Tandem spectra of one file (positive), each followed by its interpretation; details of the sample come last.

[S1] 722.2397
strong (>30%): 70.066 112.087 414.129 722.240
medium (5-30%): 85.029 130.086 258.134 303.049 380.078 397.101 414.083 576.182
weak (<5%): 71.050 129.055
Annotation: Ion C32H40N3O16+, likely [M+H]+ of C32H39N3O16; structure open. Eluted at 4.2 min.
Peak assignments: m/z 70.066 C4H8N+; m/z 71.050 C4H7O+; m/z 85.029 C4H5O2+; m/z 112.087 C5H10N3+; m/z 130.086 C6H12NO2+; m/z 258.134 C12H20NO5+; m/z 414.083 C20H16NO9+; m/z 414.129 C20H20N3O7+; m/z 576.182 C26H30N3O12+ (loss of C6H10O4); m/z 722.240 precursor

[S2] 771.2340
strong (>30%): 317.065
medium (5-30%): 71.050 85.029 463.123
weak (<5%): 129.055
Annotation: [M+H]+ of C34H42O20; a weak lead is COc1cc(-c2oc3cc(OC4OC(COC5OC(C)C(O)C(O)C5O)C(O)C(O)C4O)cc(O)c3c(=O)c2OC2OC(C)C(O)C(O)C2O)ccc1O or something close to it. Likely class: Flavonoids. Eluted at 4.2 min.
Peak assignments: m/z 71.050 C4H7O+; m/z 85.029 C4H5O2+; m/z 129.055 C6H9O3+; m/z 317.065 C16H13O7+

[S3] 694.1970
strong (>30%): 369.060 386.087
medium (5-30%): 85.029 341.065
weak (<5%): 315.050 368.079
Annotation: Ion C31H36NO17+, likely [M+H]+ of C31H35NO17; structure open. Eluted at 4.3 min.
Peak assignments: m/z 85.029 C4H5O2+; m/z 341.065 C18H13O7+; m/z 369.060 C19H13O8+; m/z 386.087 C19H16NO8+

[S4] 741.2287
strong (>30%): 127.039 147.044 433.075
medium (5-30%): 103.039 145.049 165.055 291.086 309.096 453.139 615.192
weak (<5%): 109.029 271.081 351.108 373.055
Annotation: Fragments with one fitting formula: 127.039 C6H7O3+, 103.039 C4H7O3+. Eluted at 4.3 min.

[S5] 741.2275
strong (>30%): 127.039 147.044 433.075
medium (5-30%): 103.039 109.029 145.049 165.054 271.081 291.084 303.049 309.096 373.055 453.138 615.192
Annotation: Ion C33H41O19+, likely [M+H]+ of C33H40O19; structure open. Eluted at 4.3 min.
Peak assignments: m/z 103.039 C4H7O3+; m/z 109.029 C6H5O2+; m/z 127.039 C6H7O3+; m/z 145.049 C6H9O4+; m/z 147.044 C9H7O2+; m/z 165.054 C9H9O3+; m/z 373.055 C18H13O9+; m/z 615.192 C27H35O16+ (loss of C6H6O3)

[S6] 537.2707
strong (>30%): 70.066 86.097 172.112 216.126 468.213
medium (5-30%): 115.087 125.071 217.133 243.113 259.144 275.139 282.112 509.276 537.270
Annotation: Tentative composition C29H37N4O6+. Eluted at 4.5 min.
Peak assignments: m/z 70.066 C4H8N+; m/z 86.097 C5H12N+; m/z 115.087 C5H11N2O+; m/z 125.071 C6H9N2O+; m/z 172.112 C12H14N+; m/z 216.126 C13H16N2O+•; m/z 217.133 C13H17N2O+; m/z 243.113 C14H15N2O2+; m/z 259.144 C15H19N2O2+; m/z 275.139 C15H19N2O3+; m/z 282.112 C17H16NO3+; m/z 468.213 C25H30N3O6+ (loss of C4H7N); m/z 509.276 C28H37N4O5+ (loss of CO); m/z 537.270 precursor

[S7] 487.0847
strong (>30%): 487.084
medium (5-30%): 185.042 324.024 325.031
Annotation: [M+Na]+ of C21H20O12; a weak lead is Hyperoside, O=c1c(OC2OC(CO)C(O)C(O)C2O)c(-c2ccc(O)c(O)c2)oc2cc(O)cc(O)c12 or something close to it. Eluted at 4.5 min.
Ranked candidates for C21H20O12 [M+Na]+: Hyperoside, O=c1c(OC2OC(CO)C(O)C(O)C2O)c(-c2ccc(O)c(O)c2)oc2cc(O)cc(O)c12 0.65; Isoquercitroside, O=c1c(OC2OC(C(O)CO)C(O)C2O)c(-c2ccc(O)c(O)c2)oc2cc(O)cc(O)c12 0.08; none of these 0.27
Peak assignments: m/z 185.042 C6H10NaO5+; m/z 324.024 C15H9NaO7+•; m/z 325.031 C15H10NaO7+ (loss of C6H10O5); m/z 487.084 precursor

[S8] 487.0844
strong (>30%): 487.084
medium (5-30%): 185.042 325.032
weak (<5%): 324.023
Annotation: [M+Na]+ of C21H20O12; a weak lead is Hyperoside, O=c1c(OC2OC(CO)C(O)C(O)C2O)c(-c2ccc(O)c(O)c2)oc2cc(O)cc(O)c12 or something close to it. Eluted at 4.6 min.
Ranked candidates for C21H20O12 [M+Na]+: Hyperoside, O=c1c(OC2OC(CO)C(O)C(O)C2O)c(-c2ccc(O)c(O)c2)oc2cc(O)cc(O)c12 0.65; Isoquercitroside, O=c1c(OC2OC(C(O)CO)C(O)C2O)c(-c2ccc(O)c(O)c2)oc2cc(O)cc(O)c12 0.08; none of these 0.27
Peak assignments: m/z 185.042 C6H10NaO5+; m/z 325.032 C15H10NaO7+ (loss of C6H10O5); m/z 487.084 precursor

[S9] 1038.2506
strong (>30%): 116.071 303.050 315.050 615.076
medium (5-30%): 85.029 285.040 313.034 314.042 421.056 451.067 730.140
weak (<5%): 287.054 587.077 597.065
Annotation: Fragments with one fitting formula: 116.071 C5H10NO2+, 85.029 C4H5O2+. Eluted at 4.6 min.

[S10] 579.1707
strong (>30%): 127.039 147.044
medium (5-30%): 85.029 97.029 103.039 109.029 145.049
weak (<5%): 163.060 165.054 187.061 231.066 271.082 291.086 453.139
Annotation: [M+H]+ of C27H30O14; a weak lead is Cc1occc(=O)c1OC1OC(COC(=O)CC(C)(O)CC(=O)O)C(O)C(OC(=O)C=Cc2ccc(O)cc2)C1O or something close to it. Eluted at 4.7 min.
Ranked candidates for C27H30O14 [M+H]+: Cc1occc(=O)c1OC1OC(COC(=O)CC(C)(O)CC(=O)O)C(O)C(OC(=O)C=Cc2ccc(O)cc2)C1O 0.27; Cc1occc(=O)c1OC1OC(COC(=O)CC(C)(O)CC(=O)O)C(OC(=O)C=Cc2ccc(O)cc2)C(O)C1O 0.14; Cc1occc(=O)c1OC1OC(COC(=O)CC(C)(O)CC(=O)O)C(O)C(O)C1OC(=O)C=Cc1ccc(O)cc1 0.13; none of these 0.46
Peak assignments: m/z 85.029 C4H5O2+; m/z 97.029 C5H5O2+; m/z 103.039 C4H7O3+; m/z 109.029 C6H5O2+; m/z 127.039 C6H7O3+; m/z 145.049 C6H9O4+; m/z 147.044 C9H7O2+

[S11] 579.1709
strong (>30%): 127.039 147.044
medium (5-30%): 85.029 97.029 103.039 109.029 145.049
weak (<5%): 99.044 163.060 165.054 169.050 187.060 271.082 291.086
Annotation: [M+H]+ of C27H30O14; a weak lead is Cc1occc(=O)c1OC1OC(COC(=O)CC(C)(O)CC(=O)O)C(O)C(OC(=O)C=Cc2ccc(O)cc2)C1O or something close to it. Eluted at 4.7 min.
Ranked candidates for C27H30O14 [M+H]+: Cc1occc(=O)c1OC1OC(COC(=O)CC(C)(O)CC(=O)O)C(O)C(OC(=O)C=Cc2ccc(O)cc2)C1O 0.27; Cc1occc(=O)c1OC1OC(COC(=O)CC(C)(O)CC(=O)O)C(OC(=O)C=Cc2ccc(O)cc2)C(O)C1O 0.14; Cc1occc(=O)c1OC1OC(COC(=O)CC(C)(O)CC(=O)O)C(O)C(O)C1OC(=O)C=Cc1ccc(O)cc1 0.13; none of these 0.46
Peak assignments: m/z 85.029 C4H5O2+; m/z 97.029 C5H5O2+; m/z 103.039 C4H7O3+; m/z 109.029 C6H5O2+; m/z 127.039 C6H7O3+; m/z 145.049 C6H9O4+; m/z 147.044 C9H7O2+

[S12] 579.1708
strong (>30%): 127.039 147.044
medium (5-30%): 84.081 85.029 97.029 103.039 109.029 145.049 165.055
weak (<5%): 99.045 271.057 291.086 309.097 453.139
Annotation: [M+H]+ of C27H30O14; a weak lead is Cc1occc(=O)c1OC1OC(COC(=O)CC(C)(O)CC(=O)O)C(O)C(OC(=O)C=Cc2ccc(O)cc2)C1O or something close to it. Eluted at 4.7 min.
Ranked candidates for C27H30O14 [M+H]+: Cc1occc(=O)c1OC1OC(COC(=O)CC(C)(O)CC(=O)O)C(O)C(OC(=O)C=Cc2ccc(O)cc2)C1O 0.27; Cc1occc(=O)c1OC1OC(COC(=O)CC(C)(O)CC(=O)O)C(OC(=O)C=Cc2ccc(O)cc2)C(O)C1O 0.14; Cc1occc(=O)c1OC1OC(COC(=O)CC(C)(O)CC(=O)O)C(O)C(O)C1OC(=O)C=Cc1ccc(O)cc1 0.13; none of these 0.46
Peak assignments: m/z 85.029 C4H5O2+; m/z 97.029 C5H5O2+; m/z 103.039 C4H7O3+; m/z 109.029 C6H5O2+; m/z 127.039 C6H7O3+; m/z 145.049 C6H9O4+; m/z 147.044 C9H7O2+; m/z 165.055 C9H9O3+; m/z 291.086 C15H15O6+; m/z 453.139 C21H25O11+ (loss of C6H6O3)

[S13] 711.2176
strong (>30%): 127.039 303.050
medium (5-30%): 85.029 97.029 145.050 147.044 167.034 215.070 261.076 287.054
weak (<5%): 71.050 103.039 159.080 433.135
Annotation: Fragments with one fitting formula: 127.039 C6H7O3+, 97.029 C5H5O2+, 85.029 C4H5O2+. Eluted at 4.8 min.

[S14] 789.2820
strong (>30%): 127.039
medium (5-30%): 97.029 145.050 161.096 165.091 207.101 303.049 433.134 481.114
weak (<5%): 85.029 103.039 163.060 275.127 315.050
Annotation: Tentative composition C35H49O20+. This ion alone may not settle the call. Eluted at 4.8 min.
Peak assignments: m/z 85.029 C4H5O2+; m/z 97.029 C5H5O2+; m/z 127.039 C6H7O3+; m/z 145.050 C6H9O4+; m/z 161.096 C11H13O+; m/z 165.091 C10H13O2+; m/z 207.101 C12H15O3+; m/z 303.049 C15H11O7+; m/z 433.134 C18H25O12+

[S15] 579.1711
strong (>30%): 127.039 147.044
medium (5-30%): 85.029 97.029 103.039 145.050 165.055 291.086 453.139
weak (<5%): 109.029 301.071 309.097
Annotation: [M+H]+ of C27H30O14; a weak lead is Cc1occc(=O)c1OC1OC(COC(=O)CC(C)(O)CC(=O)O)C(O)C(OC(=O)C=Cc2ccc(O)cc2)C1O or something close to it. Likely class: Saccharolipids. Eluted at 4.8 min.
Ranked candidates for C27H30O14 [M+H]+: Cc1occc(=O)c1OC1OC(COC(=O)CC(C)(O)CC(=O)O)C(O)C(OC(=O)C=Cc2ccc(O)cc2)C1O 0.27; Cc1occc(=O)c1OC1OC(COC(=O)CC(C)(O)CC(=O)O)C(OC(=O)C=Cc2ccc(O)cc2)C(O)C1O 0.14; Cc1occc(=O)c1OC1OC(COC(=O)CC(C)(O)CC(=O)O)C(O)C(O)C1OC(=O)C=Cc1ccc(O)cc1 0.13; none of these 0.46
Peak assignments: m/z 85.029 C4H5O2+; m/z 97.029 C5H5O2+; m/z 103.039 C4H7O3+; m/z 127.039 C6H7O3+; m/z 145.050 C6H9O4+; m/z 147.044 C9H7O2+; m/z 165.055 C9H9O3+; m/z 291.086 C15H15O6+; m/z 309.097 C15H17O7+; m/z 453.139 C21H25O11+ (loss of C6H6O3)

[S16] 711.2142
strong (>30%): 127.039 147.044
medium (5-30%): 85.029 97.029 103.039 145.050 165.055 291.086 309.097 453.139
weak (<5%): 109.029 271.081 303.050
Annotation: Ion C32H39O18+, likely [M+H]+ of C32H38O18; structure open. Eluted at 4.9 min.
Peak assignments: m/z 85.029 C4H5O2+; m/z 97.029 C5H5O2+; m/z 103.039 C4H7O3+; m/z 127.039 C6H7O3+; m/z 145.050 C6H9O4+; m/z 147.044 C9H7O2+; m/z 165.055 C9H9O3+; m/z 291.086 C15H15O6+; m/z 309.097 C15H17O7+; m/z 453.139 C21H25O11+

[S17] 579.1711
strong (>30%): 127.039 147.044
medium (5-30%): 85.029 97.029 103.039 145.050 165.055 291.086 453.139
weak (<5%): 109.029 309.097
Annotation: [M+H]+ of C27H30O14; a weak lead is Cc1occc(=O)c1OC1OC(COC(=O)CC(C)(O)CC(=O)O)C(O)C(OC(=O)C=Cc2ccc(O)cc2)C1O or something close to it. Eluted at 4.9 min.
Ranked candidates for C27H30O14 [M+H]+: Cc1occc(=O)c1OC1OC(COC(=O)CC(C)(O)CC(=O)O)C(O)C(OC(=O)C=Cc2ccc(O)cc2)C1O 0.27; Cc1occc(=O)c1OC1OC(COC(=O)CC(C)(O)CC(=O)O)C(OC(=O)C=Cc2ccc(O)cc2)C(O)C1O 0.14; Cc1occc(=O)c1OC1OC(COC(=O)CC(C)(O)CC(=O)O)C(O)C(O)C1OC(=O)C=Cc1ccc(O)cc1 0.13; none of these 0.46
Peak assignments: m/z 85.029 C4H5O2+; m/z 97.029 C5H5O2+; m/z 103.039 C4H7O3+; m/z 127.039 C6H7O3+; m/z 145.050 C6H9O4+; m/z 147.044 C9H7O2+; m/z 165.055 C9H9O3+; m/z 291.086 C15H15O6+; m/z 309.097 C15H17O7+; m/z 453.139 C21H25O11+ (loss of C6H6O3)

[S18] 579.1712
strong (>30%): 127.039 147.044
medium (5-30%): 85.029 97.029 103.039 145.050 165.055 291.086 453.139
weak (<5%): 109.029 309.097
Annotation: [M+H]+ of C27H30O14; a weak lead is Cc1occc(=O)c1OC1OC(COC(=O)CC(C)(O)CC(=O)O)C(O)C(OC(=O)C=Cc2ccc(O)cc2)C1O or something close to it. Eluted at 4.9 min.
Ranked candidates for C27H30O14 [M+H]+: Cc1occc(=O)c1OC1OC(COC(=O)CC(C)(O)CC(=O)O)C(O)C(OC(=O)C=Cc2ccc(O)cc2)C1O 0.27; Cc1occc(=O)c1OC1OC(COC(=O)CC(C)(O)CC(=O)O)C(OC(=O)C=Cc2ccc(O)cc2)C(O)C1O 0.14; Cc1occc(=O)c1OC1OC(COC(=O)CC(C)(O)CC(=O)O)C(O)C(O)C1OC(=O)C=Cc1ccc(O)cc1 0.13; none of these 0.46
Peak assignments: m/z 85.029 C4H5O2+; m/z 97.029 C5H5O2+; m/z 103.039 C4H7O3+; m/z 127.039 C6H7O3+; m/z 145.050 C6H9O4+; m/z 147.044 C9H7O2+; m/z 165.055 C9H9O3+; m/z 291.086 C15H15O6+; m/z 309.097 C15H17O7+; m/z 453.139 C21H25O11+ (loss of C6H6O3)

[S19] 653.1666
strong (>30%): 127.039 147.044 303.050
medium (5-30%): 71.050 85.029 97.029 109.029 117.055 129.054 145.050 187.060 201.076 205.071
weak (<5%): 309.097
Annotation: Fragments with one fitting formula: 127.039 C6H7O3+, 117.055 C5H9O3+, 109.029 C6H5O2+, 97.029 C5H5O2+, 85.029 C4H5O2+, 71.050 C4H7O+. Tentative formulas, best first: C24H33N2O19+ 0.43; C36H29O12+ 0.08; C27H34NaO17+ 0.08. Eluted at 4.9 min.

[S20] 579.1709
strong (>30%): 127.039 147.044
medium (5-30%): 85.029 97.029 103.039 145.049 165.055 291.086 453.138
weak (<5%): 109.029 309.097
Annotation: [M+H]+ of C27H30O14; a weak lead is Cc1occc(=O)c1OC1OC(COC(=O)CC(C)(O)CC(=O)O)C(O)C(OC(=O)C=Cc2ccc(O)cc2)C1O or something close to it. Eluted at 4.9 min.
Ranked candidates for C27H30O14 [M+H]+: Cc1occc(=O)c1OC1OC(COC(=O)CC(C)(O)CC(=O)O)C(O)C(OC(=O)C=Cc2ccc(O)cc2)C1O 0.27; Cc1occc(=O)c1OC1OC(COC(=O)CC(C)(O)CC(=O)O)C(OC(=O)C=Cc2ccc(O)cc2)C(O)C1O 0.14; Cc1occc(=O)c1OC1OC(COC(=O)CC(C)(O)CC(=O)O)C(O)C(O)C1OC(=O)C=Cc1ccc(O)cc1 0.13; none of these 0.46
Peak assignments: m/z 85.029 C4H5O2+; m/z 97.029 C5H5O2+; m/z 103.039 C4H7O3+; m/z 127.039 C6H7O3+; m/z 145.049 C6H9O4+; m/z 147.044 C9H7O2+; m/z 165.055 C9H9O3+; m/z 291.086 C15H15O6+; m/z 453.138 C21H25O11+ (loss of C6H6O3)

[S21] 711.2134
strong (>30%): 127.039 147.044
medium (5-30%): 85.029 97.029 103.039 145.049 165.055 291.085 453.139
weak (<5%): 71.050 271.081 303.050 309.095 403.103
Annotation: Ion C32H39O18+, likely [M+H]+ of C32H38O18; structure open. Eluted at 4.9 min.
Peak assignments: m/z 85.029 C4H5O2+; m/z 97.029 C5H5O2+; m/z 103.039 C4H7O3+; m/z 127.039 C6H7O3+; m/z 145.049 C6H9O4+; m/z 147.044 C9H7O2+; m/z 165.055 C9H9O3+; m/z 403.103 C20H19O9+; m/z 453.139 C21H25O11+

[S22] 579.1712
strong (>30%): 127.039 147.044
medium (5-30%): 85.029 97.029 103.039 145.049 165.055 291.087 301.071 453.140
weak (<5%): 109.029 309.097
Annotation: [M+H]+ of C27H30O14; a weak lead is Cc1occc(=O)c1OC1OC(COC(=O)CC(C)(O)CC(=O)O)C(O)C(OC(=O)C=Cc2ccc(O)cc2)C1O or something close to it. Eluted at 4.9 min.
Ranked candidates for C27H30O14 [M+H]+: Cc1occc(=O)c1OC1OC(COC(=O)CC(C)(O)CC(=O)O)C(O)C(OC(=O)C=Cc2ccc(O)cc2)C1O 0.27; Cc1occc(=O)c1OC1OC(COC(=O)CC(C)(O)CC(=O)O)C(OC(=O)C=Cc2ccc(O)cc2)C(O)C1O 0.14; Cc1occc(=O)c1OC1OC(COC(=O)CC(C)(O)CC(=O)O)C(O)C(O)C1OC(=O)C=Cc1ccc(O)cc1 0.13; none of these 0.46
Peak assignments: m/z 85.029 C4H5O2+; m/z 97.029 C5H5O2+; m/z 103.039 C4H7O3+; m/z 127.039 C6H7O3+; m/z 145.049 C6H9O4+; m/z 147.044 C9H7O2+; m/z 165.055 C9H9O3+; m/z 291.087 C15H15O6+; m/z 301.071 C16H13O6+; m/z 309.097 C15H17O7+; m/z 453.140 C21H25O11+ (loss of C6H6O3)

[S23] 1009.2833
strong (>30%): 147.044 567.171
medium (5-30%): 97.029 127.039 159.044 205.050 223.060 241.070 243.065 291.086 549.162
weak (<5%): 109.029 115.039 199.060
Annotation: Fragments with one fitting formula: 127.039 C6H7O3+, 97.029 C5H5O2+. Eluted at 5.0 min.

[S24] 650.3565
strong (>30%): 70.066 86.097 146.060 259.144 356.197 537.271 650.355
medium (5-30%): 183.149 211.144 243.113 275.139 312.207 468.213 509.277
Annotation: Ion C35H48N5O7+, likely [M+H]+ of C35H47N5O7; structure open. Eluted at 5.0 min.
Peak assignments: m/z 70.066 C4H8N+; m/z 86.097 C5H12N+; m/z 146.060 C9H8NO+; m/z 183.149 C10H19N2O+; m/z 211.144 C11H19N2O2+; m/z 243.113 C14H15N2O2+; m/z 259.144 C15H19N2O2+; m/z 275.139 C15H19N2O3+; m/z 312.207 C19H26N3O+; m/z 356.197 C20H26N3O3+; m/z 468.213 C25H30N3O6+ (loss of C10H18N2O); m/z 509.277 C28H37N4O5+ (loss of C7H11NO2); m/z 537.271 C29H37N4O6+ (loss of C6H11NO); m/z 650.355 precursor

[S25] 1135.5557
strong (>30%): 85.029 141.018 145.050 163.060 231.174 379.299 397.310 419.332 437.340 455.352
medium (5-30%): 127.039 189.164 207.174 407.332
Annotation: Ion C54H87O25+, likely [M+H]+ of C54H86O25; structure open. Eluted at 5.0 min.
Peak assignments: m/z 85.029 C4H5O2+; m/z 127.039 C6H7O3+; m/z 141.018 C6H5O4+; m/z 145.050 C6H9O4+; m/z 163.060 C6H11O5+; m/z 189.164 C14H21+; m/z 207.174 C14H23O+; m/z 231.174 C16H23O+; m/z 397.310 C27H41O2+; m/z 407.332 C29H43O+; m/z 419.332 C30H43O+; m/z 455.352 C30H47O3+

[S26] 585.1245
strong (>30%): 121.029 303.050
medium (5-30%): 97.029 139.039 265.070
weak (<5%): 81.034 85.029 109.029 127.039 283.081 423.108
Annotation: [M+H]+ of C28H24O14; a weak lead is quercetin 3-(6''-p-hydroxybenzoylgalactoside), O=C(OCC1OC(Oc2c(-c3ccc(O)c(O)c3)oc3cc(O)cc(O)c3c2=O)C(O)C(O)C1O)c1ccc(O)cc1 or something close to it. Eluted at 5.0 min.
Ranked candidates for C28H24O14 [M+H]+: quercetin 3-(6''-p-hydroxybenzoylgalactoside), O=C(OCC1OC(Oc2c(-c3ccc(O)c(O)c3)oc3cc(O)cc(O)c3c2=O)C(O)C(O)C1O)c1ccc(O)cc1 0.35; none of these 0.65
Peak assignments: m/z 97.029 C5H5O2+; m/z 109.029 C6H5O2+; m/z 121.029 C7H5O2+; m/z 127.039 C6H7O3+; m/z 139.039 C7H7O3+; m/z 265.070 C13H13O6+; m/z 283.081 C13H15O7+; m/z 303.050 C15H11O7+

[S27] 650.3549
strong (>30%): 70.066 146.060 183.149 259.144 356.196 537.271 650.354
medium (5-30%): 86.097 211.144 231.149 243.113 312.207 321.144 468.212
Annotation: Ion C35H48N5O7+, likely [M+H]+ of C35H47N5O7; structure open. Eluted at 5.0 min.
Peak assignments: m/z 70.066 C4H8N+; m/z 86.097 C5H12N+; m/z 146.060 C9H8NO+; m/z 183.149 C10H19N2O+; m/z 211.144 C11H19N2O2+; m/z 231.149 C14H19N2O+; m/z 243.113 C14H15N2O2+; m/z 259.144 C15H19N2O2+; m/z 312.207 C19H26N3O+; m/z 321.144 C14H19N5O4+•; m/z 356.196 C20H26N3O3+; m/z 468.212 C25H30N3O6+ (loss of C10H18N2O); m/z 537.271 C29H37N4O6+ (loss of C6H11NO); m/z 650.354 precursor

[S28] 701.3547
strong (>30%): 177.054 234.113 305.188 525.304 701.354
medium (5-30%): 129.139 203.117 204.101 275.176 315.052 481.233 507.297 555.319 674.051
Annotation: Tentatively COc1cc(C=CC(=O)NCCCNCCCCN(CCCNC(=O)C=Cc2ccc(O)c(OC)c2)C(=O)C=Cc2ccc(O)cc2)ccc1O (C39H48N4O8, [M+H]+). Eluted at 5.1 min.
Ranked candidates for C39H48N4O8 [M+H]+: COc1cc(C=CC(=O)NCCCNCCCCN(CCCNC(=O)C=Cc2ccc(O)c(OC)c2)C(=O)C=Cc2ccc(O)cc2)ccc1O 0.61; COc1cc(C=CC(=O)NCCCNCCCCN(CCCNC(=O)C=Cc2ccc(O)cc2)C(=O)C=Cc2ccc(O)c(OC)c2)ccc1O (in silico) 0.03; none of these 0.36
Peak assignments: m/z 129.139 C7H17N2+; m/z 177.054 C10H9O3+; m/z 204.101 C10H12N4O+•; m/z 234.113 C13H16NO3+; m/z 275.176 C16H23N2O2+; m/z 305.188 C17H25N2O3+; m/z 481.233 C27H33N2O6+; m/z 525.304 C36H37N4+ (loss of C3H12O8); m/z 555.319 C30H43N4O6+ (loss of C9H6O2); m/z 701.354 precursor

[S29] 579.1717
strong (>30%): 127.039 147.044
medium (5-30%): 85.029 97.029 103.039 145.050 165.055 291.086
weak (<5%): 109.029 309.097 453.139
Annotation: [M+H]+ of C27H30O14; a weak lead is Cc1occc(=O)c1OC1OC(COC(=O)CC(C)(O)CC(=O)O)C(O)C(OC(=O)C=Cc2ccc(O)cc2)C1O or something close to it. Eluted at 5.1 min.
Ranked candidates for C27H30O14 [M+H]+: Cc1occc(=O)c1OC1OC(COC(=O)CC(C)(O)CC(=O)O)C(O)C(OC(=O)C=Cc2ccc(O)cc2)C1O 0.27; Cc1occc(=O)c1OC1OC(COC(=O)CC(C)(O)CC(=O)O)C(OC(=O)C=Cc2ccc(O)cc2)C(O)C1O 0.14; Cc1occc(=O)c1OC1OC(COC(=O)CC(C)(O)CC(=O)O)C(O)C(O)C1OC(=O)C=Cc1ccc(O)cc1 0.13; none of these 0.46
Peak assignments: m/z 85.029 C4H5O2+; m/z 97.029 C5H5O2+; m/z 103.039 C4H7O3+; m/z 127.039 C6H7O3+; m/z 145.050 C6H9O4+; m/z 147.044 C9H7O2+; m/z 165.055 C9H9O3+; m/z 291.086 C15H15O6+; m/z 453.139 C21H25O11+ (loss of C6H6O3)

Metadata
Source: Styphnolobium japonicum
Mass spectrometer: Orbitrap Fusion
Sample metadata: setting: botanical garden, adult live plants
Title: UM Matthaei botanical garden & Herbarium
Keywords: Plant peptides
Accession: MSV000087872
